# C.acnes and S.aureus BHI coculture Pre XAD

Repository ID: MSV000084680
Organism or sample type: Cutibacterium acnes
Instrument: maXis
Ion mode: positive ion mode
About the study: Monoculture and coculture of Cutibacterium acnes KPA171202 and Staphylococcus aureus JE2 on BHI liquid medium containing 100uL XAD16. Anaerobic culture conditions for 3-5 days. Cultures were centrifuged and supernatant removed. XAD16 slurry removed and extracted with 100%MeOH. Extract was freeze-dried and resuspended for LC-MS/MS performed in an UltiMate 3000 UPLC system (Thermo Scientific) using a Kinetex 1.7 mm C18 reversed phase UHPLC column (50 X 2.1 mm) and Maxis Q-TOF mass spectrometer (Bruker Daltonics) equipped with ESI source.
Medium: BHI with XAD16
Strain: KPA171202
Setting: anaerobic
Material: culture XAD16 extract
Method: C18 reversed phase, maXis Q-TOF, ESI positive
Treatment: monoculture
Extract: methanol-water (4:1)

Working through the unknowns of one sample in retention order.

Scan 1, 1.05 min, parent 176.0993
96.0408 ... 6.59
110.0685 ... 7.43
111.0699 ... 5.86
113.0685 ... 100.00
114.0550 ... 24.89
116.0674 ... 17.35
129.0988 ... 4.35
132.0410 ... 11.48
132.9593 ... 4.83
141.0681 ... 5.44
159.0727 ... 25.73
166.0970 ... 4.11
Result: Neutral losses: NH3 to 159.0727.

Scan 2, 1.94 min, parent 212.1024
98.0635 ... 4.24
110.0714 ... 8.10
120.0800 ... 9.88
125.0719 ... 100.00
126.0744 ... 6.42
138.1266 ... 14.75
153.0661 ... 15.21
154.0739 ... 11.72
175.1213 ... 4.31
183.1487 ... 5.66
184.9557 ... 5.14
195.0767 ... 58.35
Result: Ion C9H14N3O3+, likely [M+H]+ of C9H13N3O3; structure open. (p = 0.89).
Candidates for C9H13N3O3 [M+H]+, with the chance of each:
  NC(=O)CC1NC(=O)C2CCCN2C1=O (in silico) (6%)
  2-amino-3-(4,6-dimethyl-2-oxopyrimidin-1-yl)propanoic acid, Cc1cc(C)n(CC(N)C(=O)O)c(=O)n1 (4%)
  none of these (90%)
Peak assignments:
  195.0767: C9H11N2O3+ (NH3 lost)
  154.0739: C7H10N2O2+•
  153.0661: C7H9N2O2+ (C2H5NO lost)
  125.0719: C6H9N2O+ (C3H5NO2 lost)
  120.0800: C8H10N+ (CH4N2O3 lost)
  110.0714: C5H8N3+

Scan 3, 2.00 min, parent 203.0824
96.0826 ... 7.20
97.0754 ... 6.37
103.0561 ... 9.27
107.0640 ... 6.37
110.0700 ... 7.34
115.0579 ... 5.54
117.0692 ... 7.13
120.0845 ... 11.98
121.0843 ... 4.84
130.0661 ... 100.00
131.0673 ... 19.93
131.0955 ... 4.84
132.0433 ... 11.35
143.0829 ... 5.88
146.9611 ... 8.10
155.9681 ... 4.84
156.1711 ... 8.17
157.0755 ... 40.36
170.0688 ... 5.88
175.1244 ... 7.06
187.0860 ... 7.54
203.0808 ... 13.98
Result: Ion C11H11N2O2+, likely [M+H]+ of C11H10N2O2; structure open. This scan alone may not settle the call. (p = 0.84).
Candidates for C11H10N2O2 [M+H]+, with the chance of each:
  Vasicinone, O=c1c2ccccc2nc2n1CCC2O (19%)
  none of these (81%)
Peak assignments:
  203.0808: C11H11N2O2+ (precursor)
  157.0755: C10H9N2+ (CH2O2 lost)
  130.0661: C9H8N+ (C2H3NO2 lost)
  117.0692: C9H9+ (C2H2N2O2 lost)
